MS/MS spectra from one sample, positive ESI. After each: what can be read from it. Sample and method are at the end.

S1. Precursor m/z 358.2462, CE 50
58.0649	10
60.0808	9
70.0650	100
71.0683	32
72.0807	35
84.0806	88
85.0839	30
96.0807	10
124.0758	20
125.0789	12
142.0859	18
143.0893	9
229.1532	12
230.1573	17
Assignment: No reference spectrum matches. No formula scored well. By mass alone: 142.0859 C7H12NO2+, 124.0758 C7H10NO+, 96.0807 C6H10N+, 84.0806 C5H10N+, 72.0807 C4H10N+, 70.0650 C4H8N+, 60.0808 C3H10N+, 58.0649 C3H8N+. The spectrum may be mixed. Retention 11.9 min.

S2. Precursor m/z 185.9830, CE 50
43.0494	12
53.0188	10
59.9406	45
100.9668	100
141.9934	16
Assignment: Likely inorganic or metal-containing ion. Estimated probability 0.65. Retention 11.9 min.

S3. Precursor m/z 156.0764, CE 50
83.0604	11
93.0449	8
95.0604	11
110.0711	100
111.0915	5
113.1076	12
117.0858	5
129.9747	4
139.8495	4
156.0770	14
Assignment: [M+H]+ of C6H9N3O2, probably histidine, NC(Cc1c[nH]cn1)C(=O)O. Class: Carboxylic acids and derivatives. Estimated probability 0.88. Retention 11.9 min.
Candidates for C6H9N3O2 [M+H]+, with the chance of each: 88% histidine, NC(Cc1c[nH]cn1)C(=O)O | 12% not listed
Peak formulas, by exact mass: 83.0604 = C4H7N2+ (piece *Cc1c[nH]cn1) | 93.0449 = C5H5N2+ loss of CH5NO2 | 95.0604 = C5H7N2+ loss of CH3NO2 | 110.0711 = C5H8N3+ histidine immonium | 156.0770 = precursor

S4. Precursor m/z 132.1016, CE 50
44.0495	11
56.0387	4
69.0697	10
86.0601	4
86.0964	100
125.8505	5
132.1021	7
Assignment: Likely Leucine, CC(C)CC(N)C(=O)O or a close isomer (C6H13NO2, [M+H]+). Estimated probability 0.82. Retention 12.0 min.
Candidates for C6H13NO2 [M+H]+, with the chance of each: 82% Leucine, CC(C)CC(N)C(=O)O | 18% not listed
Peak formulas, by exact mass: 44.0495 = C2H6N+ loss of C4H8O2 | 69.0697 = C5H9+ loss of CH5NO2 | 86.0601 = C4H8NO+ loss of C2H6O | 86.0964 = C5H12N+ loss of CH2O2 | 132.1021 = precursor

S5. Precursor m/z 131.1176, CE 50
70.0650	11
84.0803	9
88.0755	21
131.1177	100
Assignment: C6H15N2O+; most likely C6H14N2O as [M+H]+. No structure assigned. Estimated probability 0.88. Retention 12.0 min.
Candidates for C6H14N2O [M+H]+, with the chance of each: 15% 1-Piperazineethanol, OCCN1CCNCC1 | 85% not listed
Peak formulas, by exact mass: 70.0650 = C4H8N+ loss of C2H7NO | 84.0803 = C5H10N+ loss of CH5NO | 88.0755 = C4H10NO+ loss of C2H5N | 131.1177 = precursor

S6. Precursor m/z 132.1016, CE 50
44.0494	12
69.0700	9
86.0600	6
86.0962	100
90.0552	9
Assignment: Likely Leucine, CC(C)CC(N)C(=O)O or a close isomer (C6H13NO2, [M+H]+). Class: Carboxylic acids and derivatives. Estimated probability 0.82. Retention 11.9 min.
Candidates for C6H13NO2 [M+H]+, with the chance of each: 82% Leucine, CC(C)CC(N)C(=O)O | 18% not listed
Peak formulas, by exact mass: 44.0494 = C2H6N+ loss of C4H8O2 | 69.0700 = C5H9+ loss of CH5NO2 | 86.0600 = C4H8NO+ loss of C2H6O | 86.0962 = C5H12N+ loss of CH2O2 | 90.0552 = C3H8NO2+ loss of C3H6

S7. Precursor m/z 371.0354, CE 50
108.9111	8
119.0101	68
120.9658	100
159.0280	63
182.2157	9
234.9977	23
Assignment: [M+Na]+ of C10H13N4O8P, probably Inosine-5'-monophosphate, O=c1nc[nH]c2c1ncn2C1OC(COP(=O)(O)O)C(O)C1O. Class: Purine nucleotides. Estimated probability 0.74. Retention 11.9 min.
Candidates for C10H13N4O8P [M+Na]+, with the chance of each: 74% Inosine-5'-monophosphate, O=c1nc[nH]c2c1ncn2C1OC(COP(=O)(O)O)C(O)C1O | 26% not listed
Peak formulas, by exact mass: 119.0101 = C5H4NaO2+

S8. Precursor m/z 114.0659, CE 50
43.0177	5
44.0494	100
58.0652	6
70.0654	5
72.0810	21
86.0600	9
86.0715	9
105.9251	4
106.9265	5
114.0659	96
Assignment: [M+H]+ of C4H7N3O, probably Creatinine, CN1CC(=O)NC1=N. Estimated probability 0.87. Retention 11.9 min.
Candidates for C4H7N3O [M+H]+, with the chance of each: 87% Creatinine, CN1CC(=O)NC1=N | 13% not listed
Peak formulas, by exact mass: 43.0177 = C2H3O+ loss of C2H5N3 | 44.0494 = C2H6N+ loss of C2H2N2O | 58.0652 = C3H8N+ loss of CN2O | 86.0715 = C3H8N3+ loss of CO | 114.0659 = precursor

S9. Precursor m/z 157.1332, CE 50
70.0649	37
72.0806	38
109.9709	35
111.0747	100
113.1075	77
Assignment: Ion formula probably C8H17N2O+. Estimated probability 0.72. Retention 12.0 min.
Peak formulas, by exact mass: 70.0649 = C4H8N+ loss of C4H9NO | 72.0806 = C4H10N+ loss of C4H7NO | 113.1075 = C6H13N2+ loss of C2H4O

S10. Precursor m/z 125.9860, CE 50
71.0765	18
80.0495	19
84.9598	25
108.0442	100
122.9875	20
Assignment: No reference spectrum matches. No formula scored well. Retention 11.9 min.

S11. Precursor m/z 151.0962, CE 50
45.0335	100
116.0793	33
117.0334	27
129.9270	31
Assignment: C6H15O4+; most likely C6H14O4 as [M+H]+. No structure assigned. Estimated probability 0.83. Retention 11.9 min.
Candidates for C6H14O4 [M+H]+, with the chance of each: 35% Triethylene glycol, OCCOCCOCCO | 65% not listed
Peak formulas, by exact mass: 45.0335 = C2H5O+

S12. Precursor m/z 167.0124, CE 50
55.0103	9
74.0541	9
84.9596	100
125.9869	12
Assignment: Likely inorganic or metal-containing ion. Estimated probability 0.65. Retention 12.0 min.

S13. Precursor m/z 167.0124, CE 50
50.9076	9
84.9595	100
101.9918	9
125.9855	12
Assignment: Likely inorganic or metal-containing ion. Estimated probability 0.65. Retention 11.9 min.

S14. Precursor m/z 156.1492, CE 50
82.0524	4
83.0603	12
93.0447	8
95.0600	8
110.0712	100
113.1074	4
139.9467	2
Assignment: Ion formula probably C8H18N3+. Some main peaks are unassigned, so the spectrum may be mixed. The spectrum may be mixed. Retention 12.0 min.

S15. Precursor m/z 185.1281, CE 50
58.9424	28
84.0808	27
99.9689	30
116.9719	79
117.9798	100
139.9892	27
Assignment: Composition C9H17N2O2+; not identified further. This scan alone may not settle the call. Some main peaks are unassigned, so the spectrum may be mixed. The spectrum may be mixed. Retention 11.9 min.

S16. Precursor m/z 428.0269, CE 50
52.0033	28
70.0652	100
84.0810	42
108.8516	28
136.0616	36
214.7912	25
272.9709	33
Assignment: Likely inorganic or metal-containing ion. This scan alone may not settle the call. Estimated probability 0.78. The spectrum may be mixed. Retention 11.9 min.

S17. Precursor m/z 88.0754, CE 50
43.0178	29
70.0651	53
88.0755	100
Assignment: C4H10NO+; most likely C4H9NO as [M+H]+. No structure assigned. Estimated probability 0.88. Retention 11.9 min.
Candidates for C4H9NO [M+H]+, with the chance of each: 12% Dimethylacetamide, CC(=O)N(C)C | 7% 3-aminobutan-2-one, CC(=O)C(C)N | 4% pyrrolidin-3-ol, OC1CCNC1 | 3% 2-(1-Aziridinyl)ethanol, OCCN1CC1 | 74% not listed
Peak formulas, by exact mass: 43.0178 = C2H3O+ loss of C2H7N | 70.0651 = C4H8N+ loss of H2O | 88.0755 = precursor

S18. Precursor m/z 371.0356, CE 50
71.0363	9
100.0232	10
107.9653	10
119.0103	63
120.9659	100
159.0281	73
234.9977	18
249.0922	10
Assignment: [M+Na]+ of C10H13N4O8P, probably Inosine-5'-monophosphate, O=c1nc[nH]c2c1ncn2C1OC(COP(=O)(O)O)C(O)C1O. Class: Purine nucleotides. Estimated probability 0.73. Retention 12.0 min.
Candidates for C10H13N4O8P [M+Na]+, with the chance of each: 73% Inosine-5'-monophosphate, O=c1nc[nH]c2c1ncn2C1OC(COP(=O)(O)O)C(O)C1O | 27% not listed
Peak formulas, by exact mass: 119.0103 = C5H4NaO2+

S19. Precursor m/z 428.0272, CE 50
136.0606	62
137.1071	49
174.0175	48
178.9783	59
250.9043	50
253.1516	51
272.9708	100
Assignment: Likely inorganic or metal-containing ion. This scan alone may not settle the call. Estimated probability 0.78. Retention 12.0 min.

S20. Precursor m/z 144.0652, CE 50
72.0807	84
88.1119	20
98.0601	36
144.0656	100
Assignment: C6H10NO3+; most likely C6H9NO3 as [M+H]+. No structure assigned. Estimated probability 0.86. The spectrum may be mixed. Retention 11.9 min.
Candidates for C6H9NO3 [M+H]+, with the chance of each: 38% Trimethadione, CN1C(=O)OC(C)(C)C1=O | 62% not listed
Peak formulas, by exact mass: 72.0807 = C4H10N+ loss of C2O3 | 98.0601 = C5H8NO+ loss of CH2O2 | 144.0656 = precursor

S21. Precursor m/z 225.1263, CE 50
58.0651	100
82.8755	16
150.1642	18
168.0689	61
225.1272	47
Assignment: C8H21N2O3S+; most likely C8H20N2O3S as [M+H]+. No structure assigned. Estimated probability 0.73. Retention 12.0 min.
Peak formulas, by exact mass: 58.0651 = C3H8N+ | 168.0689 = C5H14NO3S+ loss of C3H7N | 225.1272 = precursor

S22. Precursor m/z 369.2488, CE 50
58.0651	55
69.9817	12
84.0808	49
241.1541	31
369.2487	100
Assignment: Ion formula probably C18H33N4O4+. This scan alone may not settle the call. Estimated probability 0.76. Retention 12.0 min.
Peak formulas, by exact mass: 58.0651 = C3H8N+ | 84.0808 = C5H10N+ | 241.1541 = C12H21N2O3+ | 369.2487 = precursor

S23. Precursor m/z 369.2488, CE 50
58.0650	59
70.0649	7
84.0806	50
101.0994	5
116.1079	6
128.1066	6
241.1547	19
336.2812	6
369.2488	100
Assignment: Ion formula probably C18H33N4O4+. Estimated probability 0.77. Retention 11.9 min.
Peak formulas, by exact mass: 58.0650 = C3H8N+ | 70.0649 = C4H8N+ | 84.0806 = C5H10N+ | 128.1066 = C7H14NO+ | 241.1547 = C12H21N2O3+ | 369.2488 = precursor

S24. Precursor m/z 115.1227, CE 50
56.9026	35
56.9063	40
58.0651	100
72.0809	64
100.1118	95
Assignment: Composition C6H15N2+; not identified further. Retention 12.0 min.

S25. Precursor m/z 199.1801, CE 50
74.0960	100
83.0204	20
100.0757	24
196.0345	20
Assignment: C11H23N2O+; most likely C11H22N2O as [M+H]+. No structure assigned. Class: Organic carbonic acids and derivatives. Estimated probability 0.81. Retention 12.0 min.
Candidates for C11H22N2O [M+H]+, with the chance of each: 37% 3-cyclohexyl-1,1-diethylurea, CCN(CC)C(=O)NC1CCCCC1 | 63% not listed
Peak formulas, by exact mass: 74.0960 = C4H12N+ | 100.0757 = C5H10NO+ loss of C6H13N

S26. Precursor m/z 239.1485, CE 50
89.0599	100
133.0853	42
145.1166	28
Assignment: C10H23O6+; most likely C10H22O6 as [M+H]+. No structure assigned. Estimated probability 0.72. Retention 11.9 min.
Candidates for C10H22O6 [M+H]+, with the chance of each: 46% pentaethylene glycol, OCCOCCOCCOCCOCCO | 54% not listed
Peak formulas, by exact mass: 89.0599 = C4H9O2+ | 133.0853 = C6H13O3+

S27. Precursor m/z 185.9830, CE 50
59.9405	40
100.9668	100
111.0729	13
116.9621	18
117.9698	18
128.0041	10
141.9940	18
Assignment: Likely inorganic or metal-containing ion. Estimated probability 0.80. Retention 12.0 min.

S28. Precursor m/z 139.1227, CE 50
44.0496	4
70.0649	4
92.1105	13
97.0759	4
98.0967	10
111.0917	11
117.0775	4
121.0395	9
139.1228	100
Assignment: Composition C8H15N2+; not identified further. Estimated probability 0.99. Retention 11.9 min.
Peak formulas, by exact mass: 44.0496 = C2H6N+ loss of C6H9N | 70.0649 = C4H8N+ loss of C4H7N | 97.0759 = C5H9N2+ loss of C3H6 | 98.0967 = C6H12N+ loss of C2H3N | 111.0917 = C6H11N2+ loss of C2H4 | 139.1228 = precursor

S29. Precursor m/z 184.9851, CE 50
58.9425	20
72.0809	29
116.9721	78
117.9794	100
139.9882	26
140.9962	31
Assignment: Likely inorganic or metal-containing ion. Estimated probability 0.80. Retention 11.9 min.

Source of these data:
Source: Homo sapiens (uninfected)
Acquired on: Thermo Orbitrap Exploris 240
Material: red blood cells
Dose: 41 µM
Time: 12 h
Health: uninfected
This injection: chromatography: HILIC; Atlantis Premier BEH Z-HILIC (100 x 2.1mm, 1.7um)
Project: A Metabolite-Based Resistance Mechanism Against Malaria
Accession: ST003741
